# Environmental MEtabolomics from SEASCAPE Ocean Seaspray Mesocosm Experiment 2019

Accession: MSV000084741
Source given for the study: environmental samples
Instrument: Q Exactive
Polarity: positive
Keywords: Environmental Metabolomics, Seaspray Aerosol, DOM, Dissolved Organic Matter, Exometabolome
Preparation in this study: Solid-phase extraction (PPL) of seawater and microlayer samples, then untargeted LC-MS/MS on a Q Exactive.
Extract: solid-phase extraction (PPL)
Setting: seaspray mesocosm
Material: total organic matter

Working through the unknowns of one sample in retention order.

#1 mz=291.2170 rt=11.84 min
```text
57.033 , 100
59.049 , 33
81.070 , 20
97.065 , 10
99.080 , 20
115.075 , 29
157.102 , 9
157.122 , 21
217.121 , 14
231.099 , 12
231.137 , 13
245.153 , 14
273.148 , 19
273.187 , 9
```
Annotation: [M+H]+ of C15H30O5; a weak lead is C=CCOCC(C)OCC(C)OCC(C)OCC(C)O or something close to it. (p = 0.50).
Fragment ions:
57.033 = C3H5O+
59.049 = C3H7O+
81.070 = C6H9+
97.065 = C6H9O+
99.080 = C6H11O+
115.075 = C6H11O2+
157.102 = C12H13+
157.122 = C9H17O2+
Possible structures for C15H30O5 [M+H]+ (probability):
C=CCOCC(C)OCC(C)OCC(C)OCC(C)O 0.37
2-[2-[2-(2-prop-2-enoxypropoxy)propoxy]propoxy]propan-1-ol, C=CCOC(C)COC(C)COC(C)COC(C)CO 0.12
not listed 0.51

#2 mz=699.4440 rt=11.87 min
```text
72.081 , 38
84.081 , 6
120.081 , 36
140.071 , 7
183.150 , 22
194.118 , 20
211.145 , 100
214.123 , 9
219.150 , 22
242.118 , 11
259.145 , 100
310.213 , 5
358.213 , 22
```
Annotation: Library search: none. Formula candidates: C36H63N2O11+ (score 0.12, explains 89%). Fragments with one fitting formula: 140.071 C7H10NO2+, 120.081 C8H10N+, 84.081 C5H10N+, 72.081 C4H10N+. Possible markers: 120.081 (phenylalanine immonium).

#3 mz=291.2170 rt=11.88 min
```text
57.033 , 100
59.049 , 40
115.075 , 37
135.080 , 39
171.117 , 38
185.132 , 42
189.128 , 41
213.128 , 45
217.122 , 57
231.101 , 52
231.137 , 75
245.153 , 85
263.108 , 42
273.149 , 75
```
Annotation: Tentative composition C15H31O5+.

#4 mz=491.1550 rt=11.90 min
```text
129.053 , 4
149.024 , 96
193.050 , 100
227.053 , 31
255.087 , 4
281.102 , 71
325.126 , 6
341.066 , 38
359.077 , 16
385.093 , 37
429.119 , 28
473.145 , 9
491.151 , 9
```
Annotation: [M+H]+ of C24H26O11; a weak lead is O=C(OCCO)c1ccc(C(=O)OCCOC(=O)c2ccc(C(=O)OCCOCCO)cc2)cc1 or something close to it. A better scan would help confirm this. (p = 0.51).
Fragment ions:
149.024 = C8H5O3+
193.050 = C10H9O4+
255.087 = C12H15O6+
281.102 = C14H17O6+
341.066 = C18H13O7+
359.077 = C18H15O8+
385.093 = C20H17O8+
429.119 = C22H21O9+ (C2H6O2 lost)
473.145 = C24H25O10+ (H2O lost)
491.151 = C24H27O11+ (precursor)
Possible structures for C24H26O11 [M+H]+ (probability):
O=C(OCCO)c1ccc(C(=O)OCCOC(=O)c2ccc(C(=O)OCCOCCO)cc2)cc1 0.22
not listed 0.78

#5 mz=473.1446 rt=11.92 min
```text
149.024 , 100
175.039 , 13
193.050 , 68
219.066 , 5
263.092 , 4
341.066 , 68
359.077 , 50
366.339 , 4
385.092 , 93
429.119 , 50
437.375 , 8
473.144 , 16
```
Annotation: [M+H]+ of C24H24O10; a weak lead is O=C1OCCOCCOC(=O)c2cccc(c2)C(=O)OCCOCCOC(=O)c2cccc1c2 or something close to it. Class: Carboxylic acids and derivatives. (p = 0.52).
Fragment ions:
149.024 = C8H5O3+
175.039 = C10H7O3+
193.050 = C10H9O4+
263.092 = C14H15O5+
341.066 = C18H13O7+
359.077 = C18H15O8+
385.092 = C20H17O8+ (C4H8O2 lost)
429.119 = C22H21O9+ (C2H4O lost)
473.144 = C24H25O10+ (precursor)
Possible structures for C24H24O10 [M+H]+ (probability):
O=C1OCCOCCOC(=O)c2ccc(cc2)C(=O)OCCOCCOC(=O)c2ccc1cc2 0.30
O=C1OCCOCCOC(=O)c2cccc(c2)C(=O)OCCOCCOC(=O)c2cccc1c2 0.10
O=C1OCCOCCOC(=O)c2ccccc2C(=O)OCCOCCOC(=O)c2ccccc21 0.05
not listed 0.55

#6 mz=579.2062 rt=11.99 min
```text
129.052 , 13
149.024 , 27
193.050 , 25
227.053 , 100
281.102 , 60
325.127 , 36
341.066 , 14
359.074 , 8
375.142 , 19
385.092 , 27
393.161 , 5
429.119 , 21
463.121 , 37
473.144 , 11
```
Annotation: Likely formula C26H36O13 ([M+Na]+, ion C26H36NaO13+). A better scan would help confirm this. (p = 0.83).
Fragment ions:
129.052 = C4H10NaO3+
149.024 = C8H5O3+
193.050 = C10H9O4+
227.053 = C8H12NaO6+
281.102 = C14H17O6+
325.127 = C14H22NaO7+
359.074 = C16H16NaO8+
375.142 = C18H24NaO7+
393.161 = C13H29O13+
463.121 = C20H24NaO11+
473.144 = C24H25O10+

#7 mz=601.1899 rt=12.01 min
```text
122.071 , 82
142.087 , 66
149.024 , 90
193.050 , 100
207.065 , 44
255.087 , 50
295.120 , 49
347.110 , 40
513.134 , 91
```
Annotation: Tentative composition C28H34NaO13+. A better scan would help confirm this. (p = 0.81).
Fragment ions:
149.024 = C8H5O3+
193.050 = C10H9O4+
207.065 = C11H11O4+
255.087 = C12H15O6+
347.110 = C16H20NaO7+

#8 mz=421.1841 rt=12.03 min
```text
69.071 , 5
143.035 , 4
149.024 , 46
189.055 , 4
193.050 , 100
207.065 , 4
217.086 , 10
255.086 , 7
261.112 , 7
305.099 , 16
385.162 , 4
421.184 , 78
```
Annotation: Likely formula C20H30O8 ([M+Na]+, ion C20H30NaO8+). Class: Benzene and substituted derivatives. (p = 0.81).
Fragment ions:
69.071 = C5H9+
143.035 = C6H7O4+
149.024 = C8H5O3+
189.055 = C11H9O3+
193.050 = C10H9O4+
207.065 = C11H11O4+
217.086 = C13H13O3+
255.086 = C12H15O6+
261.112 = C15H17O4+
305.099 = C14H18NaO6+
421.184 = C20H30NaO8+ (precursor)
Possible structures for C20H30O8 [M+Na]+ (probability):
bis[2-(2-ethoxyethoxy)ethyl] benzene-1,2-dicarboxylate, CCOCCOCCOC(=O)c1ccccc1C(=O)OCCOCCOCC 0.16
bis[2-(2-ethoxyethoxy)ethyl] benzene-1,3-dicarboxylate, CCOCCOCCOC(=O)c1cccc(C(=O)OCCOCCOCC)c1 0.09
bis[2-(2-ethoxyethoxy)ethyl] benzene-1,4-dicarboxylate, CCOCCOCCOC(=O)c1ccc(C(=O)OCCOCCOCC)cc1 0.08
bis[1-(1-ethoxyethoxy)ethyl] benzene-1,4-dicarboxylate, CCOC(C)OC(C)OC(=O)c1ccc(C(=O)OC(C)OC(C)OCC)cc1 0.05
bis[2,2-bis(hydroxymethyl)butyl] benzene-1,4-dicarboxylate, CCC(CO)(CO)COC(=O)c1ccc(C(=O)OCC(CC)(CO)CO)cc1 0.04
not listed 0.58

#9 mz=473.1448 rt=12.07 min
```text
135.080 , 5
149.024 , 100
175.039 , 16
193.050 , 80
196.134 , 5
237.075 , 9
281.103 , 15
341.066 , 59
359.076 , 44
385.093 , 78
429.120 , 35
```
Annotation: [M+H]+ of C24H24O10; a weak lead is O=C1OCCOCCOC(=O)c2cccc(c2)C(=O)OCCOCCOC(=O)c2cccc1c2 or something close to it. Class: Carboxylic acids and derivatives. (p = 0.52).
Fragment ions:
135.080 = C9H11O+
149.024 = C8H5O3+
175.039 = C10H7O3+
193.050 = C10H9O4+
237.075 = C12H13O5+
281.103 = C14H17O6+
341.066 = C18H13O7+
359.076 = C18H15O8+
385.093 = C20H17O8+ (C4H8O2 lost)
Possible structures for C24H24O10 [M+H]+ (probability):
O=C1OCCOCCOC(=O)c2ccc(cc2)C(=O)OCCOCCOC(=O)c2ccc1cc2 0.30
O=C1OCCOCCOC(=O)c2cccc(c2)C(=O)OCCOCCOC(=O)c2cccc1c2 0.10
O=C1OCCOCCOC(=O)c2ccccc2C(=O)OCCOCCOC(=O)c2ccccc21 0.05
not listed 0.55

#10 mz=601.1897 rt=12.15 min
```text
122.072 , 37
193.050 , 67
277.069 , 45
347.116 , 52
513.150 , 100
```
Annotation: The ion is C28H34NaO13+. A better scan would help confirm this.

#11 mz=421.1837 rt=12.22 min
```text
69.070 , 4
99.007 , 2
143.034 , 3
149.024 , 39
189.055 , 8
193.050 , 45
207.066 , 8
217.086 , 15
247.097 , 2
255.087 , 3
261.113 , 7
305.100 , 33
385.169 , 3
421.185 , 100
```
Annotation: Likely formula C20H30O8 ([M+Na]+, ion C20H30NaO8+). (p = 0.83).
Fragment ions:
69.070 = C5H9+
99.007 = C4H3O3+
143.034 = C6H7O4+
149.024 = C8H5O3+
189.055 = C11H9O3+
193.050 = C10H9O4+
207.066 = C11H11O4+
217.086 = C13H13O3+
247.097 = C14H15O4+
255.087 = C12H15O6+
261.113 = C15H17O4+
305.100 = C14H18NaO6+
421.185 = C20H30NaO8+ (precursor)
Possible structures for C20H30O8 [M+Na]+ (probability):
bis[2-(2-ethoxyethoxy)ethyl] benzene-1,2-dicarboxylate, CCOCCOCCOC(=O)c1ccccc1C(=O)OCCOCCOCC 0.16
bis[2-(2-ethoxyethoxy)ethyl] benzene-1,3-dicarboxylate, CCOCCOCCOC(=O)c1cccc(C(=O)OCCOCCOCC)c1 0.09
bis[2-(2-ethoxyethoxy)ethyl] benzene-1,4-dicarboxylate, CCOCCOCCOC(=O)c1ccc(C(=O)OCCOCCOCC)cc1 0.08
bis[1-(1-ethoxyethoxy)ethyl] benzene-1,4-dicarboxylate, CCOC(C)OC(C)OC(=O)c1ccc(C(=O)OC(C)OC(C)OCC)cc1 0.05
bis[2,2-bis(hydroxymethyl)butyl] benzene-1,4-dicarboxylate, CCC(CO)(CO)COC(=O)c1ccc(C(=O)OCC(CC)(CO)CO)cc1 0.04
not listed 0.58

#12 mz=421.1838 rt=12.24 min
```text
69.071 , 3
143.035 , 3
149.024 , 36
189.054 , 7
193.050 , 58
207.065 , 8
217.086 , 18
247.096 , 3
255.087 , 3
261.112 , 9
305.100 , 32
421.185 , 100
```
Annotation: Likely formula C20H30O8 ([M+Na]+, ion C20H30NaO8+). Class: Benzene and substituted derivatives. (p = 0.84).
Fragment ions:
69.071 = C5H9+
143.035 = C6H7O4+
149.024 = C8H5O3+
189.054 = C11H9O3+
193.050 = C10H9O4+
207.065 = C11H11O4+
217.086 = C13H13O3+
247.096 = C14H15O4+
255.087 = C12H15O6+
261.112 = C15H17O4+
305.100 = C14H18NaO6+
421.185 = C20H30NaO8+ (precursor)
Possible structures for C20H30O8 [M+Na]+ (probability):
bis[2-(2-ethoxyethoxy)ethyl] benzene-1,2-dicarboxylate, CCOCCOCCOC(=O)c1ccccc1C(=O)OCCOCCOCC 0.17
bis[2-(2-ethoxyethoxy)ethyl] benzene-1,3-dicarboxylate, CCOCCOCCOC(=O)c1cccc(C(=O)OCCOCCOCC)c1 0.09
bis[2-(2-ethoxyethoxy)ethyl] benzene-1,4-dicarboxylate, CCOCCOCCOC(=O)c1ccc(C(=O)OCCOCCOCC)cc1 0.08
bis[1-(1-ethoxyethoxy)ethyl] benzene-1,4-dicarboxylate, CCOC(C)OC(C)OC(=O)c1ccc(C(=O)OC(C)OC(C)OCC)cc1 0.05
bis[2,2-bis(hydroxymethyl)butyl] benzene-1,4-dicarboxylate, CCC(CO)(CO)COC(=O)c1ccc(C(=O)OCC(CC)(CO)CO)cc1 0.04
not listed 0.57

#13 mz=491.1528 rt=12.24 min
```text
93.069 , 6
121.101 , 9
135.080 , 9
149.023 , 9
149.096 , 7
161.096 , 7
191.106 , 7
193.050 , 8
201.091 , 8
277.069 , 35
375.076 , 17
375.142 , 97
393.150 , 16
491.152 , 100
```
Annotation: Likely formula C22H28O11 ([M+Na]+, ion C22H28NaO11+). (p = 0.84).
Fragment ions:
93.069 = C7H9+
121.101 = C9H13+
135.080 = C9H11O+
149.023 = C8H5O3+
149.096 = C10H13O+
161.096 = C11H13O+
191.106 = C12H15O2+
193.050 = C10H9O4+
201.091 = C13H13O2+
277.069 = C12H14NaO6+
375.142 = C18H24NaO7+
491.152 = C22H28NaO11+ (precursor)

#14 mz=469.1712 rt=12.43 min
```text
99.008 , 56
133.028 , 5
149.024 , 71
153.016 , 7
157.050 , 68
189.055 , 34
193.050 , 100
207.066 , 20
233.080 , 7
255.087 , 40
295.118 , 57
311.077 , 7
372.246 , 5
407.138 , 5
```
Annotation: Likely formula C22H28O11 ([M+H]+, ion C22H29O11+). (p = 0.85).
Fragment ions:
99.008 = C4H3O3+
133.028 = C8H5O2+
149.024 = C8H5O3+
157.050 = C7H9O4+
189.055 = C11H9O3+
193.050 = C10H9O4+
207.066 = C11H11O4+
233.080 = C13H13O4+
255.087 = C12H15O6+
295.118 = C15H19O6+
311.077 = C14H15O8+

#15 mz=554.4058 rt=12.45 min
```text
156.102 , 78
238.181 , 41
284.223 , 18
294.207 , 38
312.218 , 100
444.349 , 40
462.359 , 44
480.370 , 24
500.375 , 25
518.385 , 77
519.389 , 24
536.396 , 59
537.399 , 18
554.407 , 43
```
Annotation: The ion is C31H56NO7+.

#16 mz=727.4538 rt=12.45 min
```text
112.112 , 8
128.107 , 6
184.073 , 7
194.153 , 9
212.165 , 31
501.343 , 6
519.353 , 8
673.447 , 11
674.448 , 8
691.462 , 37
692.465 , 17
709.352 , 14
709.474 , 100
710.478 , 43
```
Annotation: Tentative composition C41H63N2O9+. A better scan would help confirm this.

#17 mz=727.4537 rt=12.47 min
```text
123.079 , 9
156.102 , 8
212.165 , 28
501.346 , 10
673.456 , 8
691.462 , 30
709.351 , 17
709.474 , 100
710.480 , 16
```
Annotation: Tentative composition C41H63N2O9+. A better scan would help confirm this.

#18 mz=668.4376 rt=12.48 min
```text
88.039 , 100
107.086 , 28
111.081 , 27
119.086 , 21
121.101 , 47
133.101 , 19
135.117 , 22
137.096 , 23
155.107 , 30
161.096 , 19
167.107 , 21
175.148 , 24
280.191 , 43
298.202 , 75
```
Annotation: Tentative composition C36H62NO10+. (p = 0.85).
Fragment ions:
88.039 = C3H6NO2+
107.086 = C8H11+
111.081 = C7H11O+
119.086 = C9H11+
121.101 = C9H13+
133.101 = C10H13+
135.117 = C10H15+
137.096 = C9H13O+
155.107 = C9H15O2+
161.096 = C11H13O+
167.107 = C10H15O2+
175.148 = C13H19+
280.191 = C16H26NO3+
298.202 = C16H28NO4+

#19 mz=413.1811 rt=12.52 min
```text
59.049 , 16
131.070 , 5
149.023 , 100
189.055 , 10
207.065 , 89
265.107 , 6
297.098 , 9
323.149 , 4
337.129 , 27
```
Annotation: Likely formula C20H28O9 ([M+H]+, ion C20H29O9+). Class: Benzene and substituted derivatives. (p = 0.85).
Fragment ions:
59.049 = C3H7O+
131.070 = C6H11O3+
149.023 = C8H5O3+
189.055 = C11H9O3+
207.065 = C11H11O4+
265.107 = C14H17O5+
297.098 = C14H17O7+
323.149 = C17H23O6+ (C3H6O3 lost)
337.129 = C17H21O7+ (C3H8O2 lost)

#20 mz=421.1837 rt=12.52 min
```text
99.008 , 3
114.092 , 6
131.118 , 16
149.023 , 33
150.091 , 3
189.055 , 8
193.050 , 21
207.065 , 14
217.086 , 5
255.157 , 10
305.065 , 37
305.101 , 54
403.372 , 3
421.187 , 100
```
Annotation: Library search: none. Formula: undetermined. Fragments with one fitting formula: 150.091 C9H12NO+, 131.118 C6H15N2O+, 114.092 C6H12NO+, 99.008 C4H3O3+.

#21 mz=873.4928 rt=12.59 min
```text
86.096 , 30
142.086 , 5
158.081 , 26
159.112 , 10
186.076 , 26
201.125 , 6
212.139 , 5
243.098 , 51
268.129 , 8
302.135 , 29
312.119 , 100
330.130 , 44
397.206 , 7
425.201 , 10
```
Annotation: Tentative composition C39H69N8O14+. (p = 0.56).
Fragment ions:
86.096 = C5H12N+
142.086 = C7H12NO2+
158.081 = C7H12NO3+
159.112 = C7H15N2O2+
186.076 = C8H12NO4+
212.139 = C10H18N3O2+
243.098 = C10H15N2O5+
268.129 = C12H18N3O4+
302.135 = C12H20N3O6+
312.119 = C13H18N3O6+
330.130 = C13H20N3O7+
397.206 = C17H33O10+

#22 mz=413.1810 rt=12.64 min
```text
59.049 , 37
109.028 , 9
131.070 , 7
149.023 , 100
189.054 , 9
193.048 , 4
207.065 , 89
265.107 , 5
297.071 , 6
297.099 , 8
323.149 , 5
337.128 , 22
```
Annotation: Likely formula C20H28O9 ([M+H]+, ion C20H29O9+). Class: Benzene and substituted derivatives. (p = 0.85).
Fragment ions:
59.049 = C3H7O+
109.028 = C6H5O2+
131.070 = C6H11O3+
149.023 = C8H5O3+
189.054 = C11H9O3+
207.065 = C11H11O4+
265.107 = C14H17O5+
323.149 = C17H23O6+ (C3H6O3 lost)
337.128 = C17H21O7+ (C3H8O2 lost)

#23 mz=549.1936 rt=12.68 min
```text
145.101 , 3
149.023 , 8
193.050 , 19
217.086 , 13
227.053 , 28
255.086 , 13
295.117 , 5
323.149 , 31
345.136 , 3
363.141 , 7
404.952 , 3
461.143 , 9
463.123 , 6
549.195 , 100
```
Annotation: Likely formula C25H34O12 ([M+Na]+, ion C25H34NaO12+). (p = 0.89).
Fragment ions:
145.101 = C11H13+
149.023 = C8H5O3+
193.050 = C10H9O4+
217.086 = C13H13O3+
227.053 = C8H12NaO6+
255.086 = C12H15O6+
295.117 = C15H19O6+
323.149 = C17H23O6+
363.141 = C17H24NaO7+
461.143 = C23H25O10+ (C2H9NaO2 lost)
549.195 = C25H34NaO12+ (precursor)

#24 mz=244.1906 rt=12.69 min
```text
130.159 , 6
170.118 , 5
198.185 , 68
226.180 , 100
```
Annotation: [M+H]+ of C13H25NO3; best candidate, uncertain: 5-(dibutylamino)-5-oxopentanoic acid, CCCCN(CCCC)C(=O)CCCC(=O)O. Class: Fatty Acyls. (p = 0.52).
Fragment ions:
130.159 = C8H20N+
170.118 = C9H16NO2+ (C4H10O lost)
198.185 = C12H24NO+ (CH2O2 lost)
226.180 = C13H24NO2+ (H2O lost)
Possible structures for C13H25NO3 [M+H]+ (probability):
5-(dibutylamino)-5-oxopentanoic acid, CCCCN(CCCC)C(=O)CCCC(=O)O 0.52
5-[bis(2-methylpropyl)amino]-5-oxopentanoic acid, CC(C)CN(CC(C)C)C(=O)CCCC(=O)O 0.05
not listed 0.43

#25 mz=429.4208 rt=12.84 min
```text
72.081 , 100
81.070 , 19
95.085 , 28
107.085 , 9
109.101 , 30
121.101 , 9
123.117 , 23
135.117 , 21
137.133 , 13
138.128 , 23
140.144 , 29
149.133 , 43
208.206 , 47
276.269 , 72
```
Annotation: [M+H]+ of C29H52N2; a weak lead is CC(C)=CCNCCCCN(CC=C(C)C)CC1C(C)=CCC2C(C)(C)CCCC12C or something close to it. (p = 0.50).
Fragment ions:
72.081 = C4H10N+
81.070 = C6H9+
95.085 = C7H11+
107.085 = C8H11+
109.101 = C8H13+
121.101 = C9H13+
123.117 = C9H15+
135.117 = C10H15+
137.133 = C10H17+
138.128 = C9H16N+
140.144 = C9H18N+
149.133 = C11H17+
208.206 = C14H26N+
276.269 = C19H34N+
Possible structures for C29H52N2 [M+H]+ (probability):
CC(C)=CCNCCCCN(CC=C(C)C)CC1C(C)=CCC2C(C)(C)CCCC12C 0.19
CC(C)=CCCC(C)=CCCC(C)=CCNCCCCNCC=C(C)CCC=C(C)C (in silico) 0.10
not listed 0.71

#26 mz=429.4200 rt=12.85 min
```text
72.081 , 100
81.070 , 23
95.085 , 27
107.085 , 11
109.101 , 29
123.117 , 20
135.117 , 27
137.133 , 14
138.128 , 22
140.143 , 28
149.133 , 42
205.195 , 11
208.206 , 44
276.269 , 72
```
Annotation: [M+H]+ of C29H52N2; a weak lead is CC(C)=CCNCCCCN(CC=C(C)C)CC1C(C)=CCC2C(C)(C)CCCC12C or something close to it. (p = 0.50).
Fragment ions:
72.081 = C4H10N+
81.070 = C6H9+
95.085 = C7H11+
107.085 = C8H11+
109.101 = C8H13+
123.117 = C9H15+
135.117 = C10H15+
137.133 = C10H17+
138.128 = C9H16N+
140.143 = C9H18N+
149.133 = C11H17+
205.195 = C15H25+
208.206 = C14H26N+
276.269 = C19H34N+
Possible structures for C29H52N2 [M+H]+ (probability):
CC(C)=CCNCCCCN(CC=C(C)C)CC1C(C)=CCC2C(C)(C)CCCC12C 0.19
CC(C)=CCCC(C)=CCCC(C)=CCNCCCCNCC=C(C)CCC=C(C)C (in silico) 0.10
not listed 0.71

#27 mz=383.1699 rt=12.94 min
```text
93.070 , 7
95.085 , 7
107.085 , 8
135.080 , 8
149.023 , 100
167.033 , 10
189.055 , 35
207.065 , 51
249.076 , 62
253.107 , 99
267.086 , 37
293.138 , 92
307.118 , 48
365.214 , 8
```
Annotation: Likely formula C19H26O8 ([M+H]+, ion C19H27O8+). (p = 0.83).
Fragment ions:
93.070 = C7H9+
95.085 = C7H11+
107.085 = C8H11+
135.080 = C9H11O+
149.023 = C8H5O3+
167.033 = C8H7O4+
189.055 = C11H9O3+
207.065 = C11H11O4+
249.076 = C13H13O5+
253.107 = C13H17O5+
267.086 = C13H15O6+
293.138 = C16H21O5+ (C3H6O3 lost)
307.118 = C16H19O6+ (C3H8O2 lost)

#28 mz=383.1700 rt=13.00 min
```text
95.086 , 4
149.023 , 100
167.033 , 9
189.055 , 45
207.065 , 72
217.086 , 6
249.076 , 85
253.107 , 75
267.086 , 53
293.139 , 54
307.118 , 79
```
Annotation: Likely formula C19H26O8 ([M+H]+, ion C19H27O8+). Class: Benzene and substituted derivatives. (p = 0.85).
Fragment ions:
95.086 = C7H11+
149.023 = C8H5O3+
167.033 = C8H7O4+
189.055 = C11H9O3+
207.065 = C11H11O4+
217.086 = C13H13O3+
249.076 = C13H13O5+
253.107 = C13H17O5+
267.086 = C13H15O6+
293.139 = C16H21O5+ (C3H6O3 lost)
307.118 = C16H19O6+ (C3H8O2 lost)

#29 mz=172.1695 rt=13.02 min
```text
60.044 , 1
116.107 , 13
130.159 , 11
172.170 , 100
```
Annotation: [M+H]+ of C10H21NO, probably N,N-Dibutylacetamide, CCCCN(CCCC)C(C)=O. (p = 0.71).
Fragment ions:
60.044 = C2H6NO+
116.107 = C6H14NO+ (C4H8 lost)
130.159 = C8H20N+ (C2H2O lost)
172.170 = C10H22NO+ (precursor)
Possible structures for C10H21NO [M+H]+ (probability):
N,N-Dibutylacetamide, CCCCN(CCCC)C(C)=O 0.71
not listed 0.29
